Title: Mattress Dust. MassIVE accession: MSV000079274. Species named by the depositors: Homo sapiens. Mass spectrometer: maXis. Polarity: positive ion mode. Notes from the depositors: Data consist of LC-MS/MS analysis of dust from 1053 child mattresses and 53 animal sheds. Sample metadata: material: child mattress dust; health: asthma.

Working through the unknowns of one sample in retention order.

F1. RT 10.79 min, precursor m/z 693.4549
209.078 (3);
211.094 (9);
227.131 (5);
283.265 (3) "C18H35O2+";
323.261 (4) "C20H35O3+";
435.198 (4) "C21H32NaO8+";
437.214 (10) "C21H34NaO8+";
483.371 (5);
505.350 (28);
506.356 (9);
507.362 (3);
690.506 (5);
691.437 (14);
693.455 (100) "C37H66NaO10+ precursor"
Best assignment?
Tentative composition C37H66NaO10+.

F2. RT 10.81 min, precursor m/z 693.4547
125.095 (2);
211.094 (11);
249.112 (4);
283.260 (3) "C18H35O2+";
437.214 (12) "C21H34NaO8+";
438.216 (3);
483.368 (4);
505.350 (24);
506.351 (7);
691.442 (4);
693.455 (100) "C37H66NaO10+ precursor"
Which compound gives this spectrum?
Tentative composition C37H66NaO10+.

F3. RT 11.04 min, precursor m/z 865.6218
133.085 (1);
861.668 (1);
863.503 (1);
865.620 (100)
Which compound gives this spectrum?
Tentative composition C44H90NaO14+. This ion alone may not settle the call.

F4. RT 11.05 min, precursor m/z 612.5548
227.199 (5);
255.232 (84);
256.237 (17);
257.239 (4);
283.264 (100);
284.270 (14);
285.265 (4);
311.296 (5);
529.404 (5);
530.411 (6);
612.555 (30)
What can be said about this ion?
Tentative formulas, best first: C37H74NO5+ (83% of fragment height). If C37H74NO5+: peaks explained: 311.296 C20H39O2+, 283.264 C18H35O2+, 255.232 C16H31O2+, 227.199 C14H27O2+. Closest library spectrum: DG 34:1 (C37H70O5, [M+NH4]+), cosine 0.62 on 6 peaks; too weak to name it.

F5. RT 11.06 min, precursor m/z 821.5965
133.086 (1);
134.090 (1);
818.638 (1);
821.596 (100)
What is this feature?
Tentative composition C42H86NaO13+. This scan alone may not settle the call.

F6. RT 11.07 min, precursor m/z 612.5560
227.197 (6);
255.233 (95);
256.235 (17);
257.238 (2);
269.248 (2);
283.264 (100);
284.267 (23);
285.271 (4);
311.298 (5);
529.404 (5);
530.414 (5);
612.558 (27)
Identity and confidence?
No formula scored well. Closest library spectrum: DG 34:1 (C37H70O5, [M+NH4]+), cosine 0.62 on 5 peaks; too weak to name it.

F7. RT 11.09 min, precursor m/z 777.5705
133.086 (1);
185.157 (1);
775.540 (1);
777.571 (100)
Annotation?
Composition C40H82NaO12+; not identified further. This ion alone may not settle the call.

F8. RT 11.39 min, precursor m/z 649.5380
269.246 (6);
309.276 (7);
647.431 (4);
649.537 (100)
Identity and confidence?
Tentative composition C41H74KN2O+. This ion alone may not settle the call.
